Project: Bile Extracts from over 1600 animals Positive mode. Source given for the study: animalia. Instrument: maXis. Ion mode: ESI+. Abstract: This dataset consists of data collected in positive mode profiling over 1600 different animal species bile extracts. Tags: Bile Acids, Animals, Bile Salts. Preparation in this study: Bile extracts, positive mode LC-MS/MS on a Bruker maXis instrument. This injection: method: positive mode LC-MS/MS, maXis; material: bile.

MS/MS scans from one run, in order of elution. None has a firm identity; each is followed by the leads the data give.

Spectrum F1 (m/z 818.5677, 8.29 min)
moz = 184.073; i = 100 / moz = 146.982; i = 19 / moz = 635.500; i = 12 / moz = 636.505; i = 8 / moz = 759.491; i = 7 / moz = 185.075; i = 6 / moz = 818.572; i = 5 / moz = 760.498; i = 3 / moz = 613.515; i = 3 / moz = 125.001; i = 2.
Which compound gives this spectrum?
Ion formula C45H82NNaO8P+; adduct and structure open. This scan alone may not settle the call.

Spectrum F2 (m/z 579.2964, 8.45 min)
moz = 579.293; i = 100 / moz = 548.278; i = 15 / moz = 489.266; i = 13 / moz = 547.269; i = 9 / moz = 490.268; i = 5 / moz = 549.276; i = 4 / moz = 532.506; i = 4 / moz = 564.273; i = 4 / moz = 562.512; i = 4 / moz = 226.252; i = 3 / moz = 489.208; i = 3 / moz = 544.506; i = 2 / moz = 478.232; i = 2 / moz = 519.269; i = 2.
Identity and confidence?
Ion formula probably C32H44NaO8+. This scan alone may not settle the call.

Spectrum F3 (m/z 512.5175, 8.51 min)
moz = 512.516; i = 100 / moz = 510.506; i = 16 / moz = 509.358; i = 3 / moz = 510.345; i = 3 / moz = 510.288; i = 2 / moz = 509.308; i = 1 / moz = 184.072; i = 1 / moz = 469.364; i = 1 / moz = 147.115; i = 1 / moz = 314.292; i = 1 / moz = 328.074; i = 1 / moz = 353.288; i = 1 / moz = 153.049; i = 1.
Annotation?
Formula candidates: C36H66N+ 0.19.

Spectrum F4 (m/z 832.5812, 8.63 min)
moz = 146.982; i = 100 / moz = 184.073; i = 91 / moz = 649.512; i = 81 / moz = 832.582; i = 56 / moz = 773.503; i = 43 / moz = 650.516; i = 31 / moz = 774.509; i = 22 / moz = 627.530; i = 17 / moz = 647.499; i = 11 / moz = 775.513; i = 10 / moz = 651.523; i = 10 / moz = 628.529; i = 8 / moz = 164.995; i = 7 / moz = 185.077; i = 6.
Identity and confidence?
Ion formula probably C46H84NNaO8P+.

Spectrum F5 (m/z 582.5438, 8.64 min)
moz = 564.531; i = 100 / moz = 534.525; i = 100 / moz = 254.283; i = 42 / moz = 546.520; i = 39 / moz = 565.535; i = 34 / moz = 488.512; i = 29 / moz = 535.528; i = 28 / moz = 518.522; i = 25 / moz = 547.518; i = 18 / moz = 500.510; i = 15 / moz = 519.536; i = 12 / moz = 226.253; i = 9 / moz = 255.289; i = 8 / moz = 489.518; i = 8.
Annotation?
Ion C36H72NO4+, likely [M+H]+ of C36H71NO4; structure open. This scan alone may not settle the call.

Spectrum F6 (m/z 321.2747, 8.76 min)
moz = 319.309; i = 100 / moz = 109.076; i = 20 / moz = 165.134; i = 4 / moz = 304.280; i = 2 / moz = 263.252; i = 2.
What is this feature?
Ion formula probably C19H38NaO2+. Another ion of the same compound would help confirm this. Much of the strong signal is not assigned to this ion.

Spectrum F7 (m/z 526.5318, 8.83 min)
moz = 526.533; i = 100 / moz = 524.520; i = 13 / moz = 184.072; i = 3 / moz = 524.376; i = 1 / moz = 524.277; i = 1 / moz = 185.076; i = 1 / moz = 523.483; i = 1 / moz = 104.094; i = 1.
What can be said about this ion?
Formula candidates: C37H68N+ 0.33.

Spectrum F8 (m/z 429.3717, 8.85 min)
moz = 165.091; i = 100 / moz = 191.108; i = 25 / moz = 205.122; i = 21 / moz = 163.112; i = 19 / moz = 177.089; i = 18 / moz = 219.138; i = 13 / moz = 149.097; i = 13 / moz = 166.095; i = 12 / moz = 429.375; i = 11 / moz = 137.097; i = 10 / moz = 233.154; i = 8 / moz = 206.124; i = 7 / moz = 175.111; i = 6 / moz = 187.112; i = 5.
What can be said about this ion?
Ion C29H49O2+, likely [M+H]+ of C29H48O2; structure open.
Candidates for C29H48O2 [M+H]+, with the chance of each: C=C(C)CCCC(C)CCCC(C)CCCC1(C)CCc2c(C)c(O)c(C)c(C)c2O1, p=0.30; C=C(C)C(CCC(C)CCCC(C)C)CCC1(C)CCc2c(C)c(O)c(C)c(C)c2O1, p=0.03; not listed, p=0.67

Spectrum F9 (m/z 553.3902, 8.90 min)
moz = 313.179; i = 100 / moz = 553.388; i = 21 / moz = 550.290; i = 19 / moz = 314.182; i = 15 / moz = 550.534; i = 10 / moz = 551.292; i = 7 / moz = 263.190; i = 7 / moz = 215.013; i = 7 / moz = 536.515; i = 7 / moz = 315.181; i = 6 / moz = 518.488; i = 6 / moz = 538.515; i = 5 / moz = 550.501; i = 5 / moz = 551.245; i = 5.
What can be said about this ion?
Ion formula probably C30H58NaO5S+. This scan alone may not settle the call.
Candidates for C30H58O5S [M+Na]+, with the chance of each: Didodecyl 3,3'-sulphinylbispropionate, CCCCCCCCCCCCOC(=O)CC[S+]([O-])CCC(=O)OCCCCCCCCCCCC, p=0.24; not listed, p=0.76

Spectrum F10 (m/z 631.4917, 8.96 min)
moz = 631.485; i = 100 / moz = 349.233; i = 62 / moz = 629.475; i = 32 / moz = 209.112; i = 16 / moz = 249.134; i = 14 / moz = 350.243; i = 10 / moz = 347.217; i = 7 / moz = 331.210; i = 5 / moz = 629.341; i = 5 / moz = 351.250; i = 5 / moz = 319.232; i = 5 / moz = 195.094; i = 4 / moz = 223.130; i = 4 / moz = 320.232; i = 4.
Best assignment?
Ion C37H68NaO6+, likely [M+Na]+ of C37H68O6; structure open. Likely class: Glycerolipids. This scan alone may not settle the call.

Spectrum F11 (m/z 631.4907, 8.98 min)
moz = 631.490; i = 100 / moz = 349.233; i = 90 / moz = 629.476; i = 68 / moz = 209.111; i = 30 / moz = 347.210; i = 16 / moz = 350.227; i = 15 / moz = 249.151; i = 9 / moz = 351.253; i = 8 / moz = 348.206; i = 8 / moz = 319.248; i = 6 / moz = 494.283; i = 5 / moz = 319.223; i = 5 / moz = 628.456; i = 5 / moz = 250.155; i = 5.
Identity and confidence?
Ion formula C37H68NaO6+; adduct and structure open. This scan alone may not settle the call.

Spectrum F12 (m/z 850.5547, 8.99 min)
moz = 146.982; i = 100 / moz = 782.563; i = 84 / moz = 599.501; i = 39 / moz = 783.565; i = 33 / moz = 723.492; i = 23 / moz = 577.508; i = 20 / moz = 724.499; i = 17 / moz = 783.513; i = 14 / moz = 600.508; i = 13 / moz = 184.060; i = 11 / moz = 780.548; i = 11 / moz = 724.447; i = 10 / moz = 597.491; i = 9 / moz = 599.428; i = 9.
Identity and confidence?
Ion formula probably C45H82NNaO10P+. Another ion of the same compound would help confirm this.

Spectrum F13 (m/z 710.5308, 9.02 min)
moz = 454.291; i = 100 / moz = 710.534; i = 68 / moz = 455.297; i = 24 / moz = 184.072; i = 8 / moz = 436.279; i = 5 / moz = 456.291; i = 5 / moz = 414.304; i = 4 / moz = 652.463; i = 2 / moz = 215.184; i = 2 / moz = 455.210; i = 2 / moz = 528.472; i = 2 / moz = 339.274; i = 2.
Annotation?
Ion C42H73NNaO6+, likely [M+Na]+ of C42H73NO6; structure open. Likely class: Steroids and steroid derivatives. This scan alone may not settle the call.
Candidates for C42H73NO6 [M+Na]+, with the chance of each: CCCCCCCCCCCCCCCC(=O)OC1CCC2(C)C(CCC3C2CC(O)C2(C)C(C(C)CCC(=O)NCC(=O)O)CCC32)C1, p=0.32; CCCCCCCCCCCCCCCC(=O)OC1CCC2(C)C(C1)CC(O)C1C2CCC2(C)C(C(C)CCC(=O)NCC(=O)O)CCC12 (in silico), p=0.09; CCCCCCCCCCCCCCCC(=O)OC1CC2CC(O)CCC2(C)C2CCC3(C)C(C(C)CCC(=O)NCC(=O)O)CCC3C12 (in silico), p=0.03; not listed, p=0.56

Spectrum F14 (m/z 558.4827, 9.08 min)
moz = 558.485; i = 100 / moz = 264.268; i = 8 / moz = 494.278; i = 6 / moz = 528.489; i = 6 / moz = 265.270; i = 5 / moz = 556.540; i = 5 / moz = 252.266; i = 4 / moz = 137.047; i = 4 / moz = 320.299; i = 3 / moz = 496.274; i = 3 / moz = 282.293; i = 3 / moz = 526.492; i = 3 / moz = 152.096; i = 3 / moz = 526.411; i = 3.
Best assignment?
Ion formula probably C36H64NO3+. This scan alone may not settle the call.

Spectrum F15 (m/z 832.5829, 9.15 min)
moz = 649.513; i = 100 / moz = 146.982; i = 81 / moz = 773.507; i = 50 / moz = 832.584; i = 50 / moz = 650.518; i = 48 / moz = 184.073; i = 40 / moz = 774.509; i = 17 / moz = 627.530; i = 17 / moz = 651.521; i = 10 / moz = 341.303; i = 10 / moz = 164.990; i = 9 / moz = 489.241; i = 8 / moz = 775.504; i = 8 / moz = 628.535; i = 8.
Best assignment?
Ion formula probably C46H84NNaO8P+.

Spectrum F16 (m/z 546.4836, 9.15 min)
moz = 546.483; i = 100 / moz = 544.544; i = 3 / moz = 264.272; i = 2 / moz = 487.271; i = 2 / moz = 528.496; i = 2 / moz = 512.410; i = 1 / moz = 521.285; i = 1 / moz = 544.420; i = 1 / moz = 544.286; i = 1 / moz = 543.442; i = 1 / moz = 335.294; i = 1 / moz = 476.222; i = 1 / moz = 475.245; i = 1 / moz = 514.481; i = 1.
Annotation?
Ion formula probably C35H64NO3+. This scan alone may not settle the call.

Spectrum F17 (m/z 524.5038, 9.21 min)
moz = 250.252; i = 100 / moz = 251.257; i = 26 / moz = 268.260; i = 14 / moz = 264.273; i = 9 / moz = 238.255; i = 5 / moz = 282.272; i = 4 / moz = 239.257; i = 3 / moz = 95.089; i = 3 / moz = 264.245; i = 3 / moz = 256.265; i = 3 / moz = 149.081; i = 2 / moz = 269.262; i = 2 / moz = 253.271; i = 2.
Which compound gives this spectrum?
Ion C33H66NO3+, likely [M+H]+ of C33H65NO3; structure open. This scan alone may not settle the call.

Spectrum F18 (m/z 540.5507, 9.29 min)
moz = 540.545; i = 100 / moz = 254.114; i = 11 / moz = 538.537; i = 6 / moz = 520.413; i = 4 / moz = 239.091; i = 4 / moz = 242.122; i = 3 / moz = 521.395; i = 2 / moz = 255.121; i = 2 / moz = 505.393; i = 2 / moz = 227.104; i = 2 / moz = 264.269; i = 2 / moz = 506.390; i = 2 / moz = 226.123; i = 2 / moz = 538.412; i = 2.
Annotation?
Reads as inorganic or metal-containing ion. This scan alone may not settle the call.

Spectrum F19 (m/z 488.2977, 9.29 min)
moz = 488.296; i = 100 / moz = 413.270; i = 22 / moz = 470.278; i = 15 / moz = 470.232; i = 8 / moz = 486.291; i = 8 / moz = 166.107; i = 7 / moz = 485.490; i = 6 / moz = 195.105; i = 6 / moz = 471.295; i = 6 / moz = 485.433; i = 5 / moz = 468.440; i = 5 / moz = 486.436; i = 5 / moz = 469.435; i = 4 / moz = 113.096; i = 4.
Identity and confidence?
Ion formula probably C26H43NNaO6+. This scan alone may not settle the call.

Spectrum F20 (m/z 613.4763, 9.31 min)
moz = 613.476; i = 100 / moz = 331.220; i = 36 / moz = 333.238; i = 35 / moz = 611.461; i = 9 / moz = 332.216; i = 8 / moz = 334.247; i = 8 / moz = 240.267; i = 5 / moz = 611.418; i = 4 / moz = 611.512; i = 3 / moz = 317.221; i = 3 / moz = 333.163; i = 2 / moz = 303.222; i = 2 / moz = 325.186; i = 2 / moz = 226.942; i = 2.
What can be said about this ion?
Formula candidates: C34H65N2O7+ 0.22.

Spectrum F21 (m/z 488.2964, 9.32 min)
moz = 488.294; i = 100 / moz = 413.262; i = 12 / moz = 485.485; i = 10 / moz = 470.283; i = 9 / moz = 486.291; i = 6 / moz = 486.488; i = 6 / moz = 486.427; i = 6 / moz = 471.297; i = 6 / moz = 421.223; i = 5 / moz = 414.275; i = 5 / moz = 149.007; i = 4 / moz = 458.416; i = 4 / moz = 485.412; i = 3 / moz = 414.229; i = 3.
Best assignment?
Assigned ions: 413.262 C24H38NaO4+, 149.007 C4H5O6+. Ion formula probably C26H43NNaO6+.

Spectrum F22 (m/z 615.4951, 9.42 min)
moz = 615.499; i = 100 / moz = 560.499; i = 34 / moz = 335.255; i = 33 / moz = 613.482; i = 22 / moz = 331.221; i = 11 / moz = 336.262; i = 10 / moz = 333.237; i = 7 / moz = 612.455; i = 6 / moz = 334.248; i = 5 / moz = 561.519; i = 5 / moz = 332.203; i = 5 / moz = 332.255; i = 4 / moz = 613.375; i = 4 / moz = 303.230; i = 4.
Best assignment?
Fragment formulas: 333.237 C19H34NaO3+, 331.221 C19H32NaO3+. Ion formula probably C37H68NaO5+.

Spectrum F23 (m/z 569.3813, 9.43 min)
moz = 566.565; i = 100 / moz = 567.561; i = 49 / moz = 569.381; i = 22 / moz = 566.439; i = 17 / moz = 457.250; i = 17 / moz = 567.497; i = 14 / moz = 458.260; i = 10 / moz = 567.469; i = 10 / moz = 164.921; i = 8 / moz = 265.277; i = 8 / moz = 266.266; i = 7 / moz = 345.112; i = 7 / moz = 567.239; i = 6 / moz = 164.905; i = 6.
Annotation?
Ion formula probably C33H54NaO6+. Another ion of the same compound would help confirm this. Much of the strong signal is not assigned to this ion.

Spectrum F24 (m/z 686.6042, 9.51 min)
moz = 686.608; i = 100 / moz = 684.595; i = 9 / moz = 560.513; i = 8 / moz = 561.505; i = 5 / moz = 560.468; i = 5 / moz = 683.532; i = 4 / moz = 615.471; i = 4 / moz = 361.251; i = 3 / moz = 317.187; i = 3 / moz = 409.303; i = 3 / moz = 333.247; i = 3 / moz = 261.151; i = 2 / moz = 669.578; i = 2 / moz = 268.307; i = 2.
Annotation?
Neutral losses: NH3 to 669.578.

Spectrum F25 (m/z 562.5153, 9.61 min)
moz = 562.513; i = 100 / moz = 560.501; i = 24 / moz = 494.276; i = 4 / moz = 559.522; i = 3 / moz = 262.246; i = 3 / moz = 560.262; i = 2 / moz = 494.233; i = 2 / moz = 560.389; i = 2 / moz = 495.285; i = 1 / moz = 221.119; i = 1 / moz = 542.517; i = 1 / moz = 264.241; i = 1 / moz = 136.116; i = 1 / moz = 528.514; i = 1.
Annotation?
Ion formula probably C36H68NO3+. This scan alone may not settle the call.

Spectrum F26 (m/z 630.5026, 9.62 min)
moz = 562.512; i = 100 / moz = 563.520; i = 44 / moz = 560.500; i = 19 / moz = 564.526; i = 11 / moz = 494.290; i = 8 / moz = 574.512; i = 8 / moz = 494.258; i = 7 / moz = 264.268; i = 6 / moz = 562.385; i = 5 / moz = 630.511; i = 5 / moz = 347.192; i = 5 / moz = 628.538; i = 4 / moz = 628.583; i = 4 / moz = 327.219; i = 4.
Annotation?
Reads as inorganic or metal-containing ion.

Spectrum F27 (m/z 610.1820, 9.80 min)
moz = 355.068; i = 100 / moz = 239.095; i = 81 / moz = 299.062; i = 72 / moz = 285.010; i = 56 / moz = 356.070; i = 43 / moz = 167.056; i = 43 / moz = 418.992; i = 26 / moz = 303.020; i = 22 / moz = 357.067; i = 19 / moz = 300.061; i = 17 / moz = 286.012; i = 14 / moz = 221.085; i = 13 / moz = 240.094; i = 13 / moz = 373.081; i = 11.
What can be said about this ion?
Reads as siloxane background ion.

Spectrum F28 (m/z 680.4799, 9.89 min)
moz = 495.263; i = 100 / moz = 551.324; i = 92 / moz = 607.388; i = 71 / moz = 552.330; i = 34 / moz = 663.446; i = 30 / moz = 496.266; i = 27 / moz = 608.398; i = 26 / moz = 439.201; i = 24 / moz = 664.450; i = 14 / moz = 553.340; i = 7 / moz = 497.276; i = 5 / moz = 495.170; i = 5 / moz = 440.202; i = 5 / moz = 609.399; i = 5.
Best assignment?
Likely Tris(2,4-di-tert-butylphenyl)phosphate, CC(C)(C)c1ccc(OP(=O)(Oc2ccc(C(C)(C)C)cc2C(C)(C)C)Oc2ccc(C(C)(C)C)cc2C(C)(C)C)c(C(C)(C)C)c1 (C42H63O4P, [M+NH4]+).
Candidates for C42H63O4P [M+NH4]+, with the chance of each: Tris(2,4-di-tert-butylphenyl)phosphate, CC(C)(C)c1ccc(OP(=O)(Oc2ccc(C(C)(C)C)cc2C(C)(C)C)Oc2ccc(C(C)(C)C)cc2C(C)(C)C)c(C(C)(C)C)c1, p=0.80; not listed, p=0.20

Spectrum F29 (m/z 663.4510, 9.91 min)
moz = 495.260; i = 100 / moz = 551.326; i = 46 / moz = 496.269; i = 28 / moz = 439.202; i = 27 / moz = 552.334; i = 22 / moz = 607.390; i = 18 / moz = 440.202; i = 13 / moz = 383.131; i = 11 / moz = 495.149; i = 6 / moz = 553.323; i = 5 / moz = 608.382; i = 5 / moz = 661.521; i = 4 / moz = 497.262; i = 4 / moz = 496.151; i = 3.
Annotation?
Likely Tris(2,4-di-tert-butylphenyl)phosphate, CC(C)(C)c1ccc(OP(=O)(Oc2ccc(C(C)(C)C)cc2C(C)(C)C)Oc2ccc(C(C)(C)C)cc2C(C)(C)C)c(C(C)(C)C)c1 (C42H63O4P, [M+H]+).
Candidates for C42H63O4P [M+H]+, with the chance of each: Tris(2,4-di-tert-butylphenyl)phosphate, CC(C)(C)c1ccc(OP(=O)(Oc2ccc(C(C)(C)C)cc2C(C)(C)C)Oc2ccc(C(C)(C)C)cc2C(C)(C)C)c(C(C)(C)C)c1, p=0.83; not listed, p=0.17
